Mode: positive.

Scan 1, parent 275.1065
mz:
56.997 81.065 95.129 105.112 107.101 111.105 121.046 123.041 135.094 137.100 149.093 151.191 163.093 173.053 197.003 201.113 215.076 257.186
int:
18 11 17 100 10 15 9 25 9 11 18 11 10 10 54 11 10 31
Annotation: Not annotated. tR 39.8 min.

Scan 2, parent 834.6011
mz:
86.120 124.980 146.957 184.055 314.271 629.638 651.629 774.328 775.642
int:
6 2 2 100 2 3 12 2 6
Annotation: Best ion formula, uncertain: C48H85NO8P+. This scan alone may not settle the call. Some main peaks are unassigned, so the spectrum may be mixed. tR 39.8 min.

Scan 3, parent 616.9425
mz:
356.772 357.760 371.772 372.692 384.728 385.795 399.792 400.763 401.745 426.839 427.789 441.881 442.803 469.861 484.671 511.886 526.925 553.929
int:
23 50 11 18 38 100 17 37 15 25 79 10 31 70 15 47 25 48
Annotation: Reads as inorganic or metal-containing ion. tR 39.8 min.

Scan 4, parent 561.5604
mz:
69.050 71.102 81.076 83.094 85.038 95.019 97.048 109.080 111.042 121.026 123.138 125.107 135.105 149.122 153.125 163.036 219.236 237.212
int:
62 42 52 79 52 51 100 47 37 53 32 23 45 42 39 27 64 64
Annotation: No confident match or formula. tR 39.9 min.

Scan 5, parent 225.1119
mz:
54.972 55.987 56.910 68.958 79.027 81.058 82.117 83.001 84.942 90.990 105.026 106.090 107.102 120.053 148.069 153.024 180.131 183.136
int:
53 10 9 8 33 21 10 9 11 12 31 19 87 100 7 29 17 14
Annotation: The ion is C12H17O4+. This scan alone may not settle the call. Some main peaks are unassigned, so the spectrum may be mixed. tR 39.9 min.

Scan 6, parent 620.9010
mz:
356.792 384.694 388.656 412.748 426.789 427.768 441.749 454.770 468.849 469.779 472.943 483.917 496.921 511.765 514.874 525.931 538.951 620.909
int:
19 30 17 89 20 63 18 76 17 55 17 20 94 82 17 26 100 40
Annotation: Reads as inorganic or metal-containing ion. tR 39.8 min.

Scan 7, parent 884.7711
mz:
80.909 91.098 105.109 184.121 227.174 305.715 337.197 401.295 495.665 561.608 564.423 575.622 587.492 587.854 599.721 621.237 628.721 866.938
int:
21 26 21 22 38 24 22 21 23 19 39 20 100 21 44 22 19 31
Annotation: The ion is C56H102NO6+. Some main peaks are unassigned, so the spectrum may be mixed. tR 39.8 min.

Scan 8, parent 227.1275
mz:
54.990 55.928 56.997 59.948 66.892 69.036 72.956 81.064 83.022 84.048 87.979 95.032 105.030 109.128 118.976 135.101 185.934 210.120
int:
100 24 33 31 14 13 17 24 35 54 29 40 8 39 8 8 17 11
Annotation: The ion is C12H19O4+. This scan alone may not settle the call. Some main peaks are unassigned, so the spectrum may be mixed. tR 39.8 min.

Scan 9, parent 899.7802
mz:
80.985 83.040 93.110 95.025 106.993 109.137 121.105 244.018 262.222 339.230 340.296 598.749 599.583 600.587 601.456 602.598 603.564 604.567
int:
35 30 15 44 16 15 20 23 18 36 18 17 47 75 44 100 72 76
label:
- - - - - - - - - [C23H31O2+] - - - - [C36H61N2O5+] - [C35H75N2O5+] [C42H72N2+•]
Annotation: Best ion formula, uncertain: C56H103N2O6+. This ion alone may not settle the call. tR 39.8 min.

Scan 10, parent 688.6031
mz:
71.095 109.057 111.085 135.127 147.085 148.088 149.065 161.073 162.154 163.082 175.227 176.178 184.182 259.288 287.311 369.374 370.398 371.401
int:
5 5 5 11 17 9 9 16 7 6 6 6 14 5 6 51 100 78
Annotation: The ion is C47H78NO2+. This scan alone may not settle the call. Some main peaks are unassigned, so the spectrum may be mixed. tR 39.9 min.

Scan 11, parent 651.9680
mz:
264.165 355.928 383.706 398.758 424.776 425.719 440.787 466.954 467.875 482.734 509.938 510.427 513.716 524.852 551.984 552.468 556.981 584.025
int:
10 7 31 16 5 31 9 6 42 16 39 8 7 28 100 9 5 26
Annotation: Reads as inorganic or metal-containing ion. tR 39.8 min.

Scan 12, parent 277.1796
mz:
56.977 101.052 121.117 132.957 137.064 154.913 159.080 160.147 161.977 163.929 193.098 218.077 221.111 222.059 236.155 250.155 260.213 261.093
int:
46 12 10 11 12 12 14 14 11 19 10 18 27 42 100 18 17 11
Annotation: Best ion formula, uncertain: C17H25O3+. This ion alone may not settle the call. Some main peaks are unassigned, so the spectrum may be mixed. tR 39.9 min.

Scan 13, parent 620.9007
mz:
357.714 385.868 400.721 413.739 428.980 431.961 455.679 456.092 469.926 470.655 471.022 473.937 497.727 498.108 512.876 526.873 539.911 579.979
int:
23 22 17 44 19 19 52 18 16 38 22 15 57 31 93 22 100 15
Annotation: Reads as inorganic or metal-containing ion. tR 39.9 min.

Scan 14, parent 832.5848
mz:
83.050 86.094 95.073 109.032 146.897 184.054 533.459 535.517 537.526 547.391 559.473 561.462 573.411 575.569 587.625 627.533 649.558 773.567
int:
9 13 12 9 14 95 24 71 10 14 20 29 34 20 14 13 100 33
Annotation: Best ion formula, uncertain: C48H83NO8P+. This scan alone may not settle the call. tR 39.9 min.

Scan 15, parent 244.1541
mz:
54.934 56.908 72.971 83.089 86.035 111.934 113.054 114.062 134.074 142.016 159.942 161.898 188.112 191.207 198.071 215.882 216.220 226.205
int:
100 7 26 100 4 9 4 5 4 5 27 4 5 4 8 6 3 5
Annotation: Best ion formula, uncertain: C12H22NO4+. Some main peaks are unassigned, so the spectrum may be mixed. tR 39.9 min.

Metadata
Organism or sample type: Homo sapiens
Acquired on: Orbitrap Eclipse
Method: MS/MS in quadrupole linear ion trap
Material: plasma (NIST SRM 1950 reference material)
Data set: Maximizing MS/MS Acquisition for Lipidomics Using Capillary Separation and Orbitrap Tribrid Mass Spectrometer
Tags: lipidomics, nanoLC, tribrid instrument
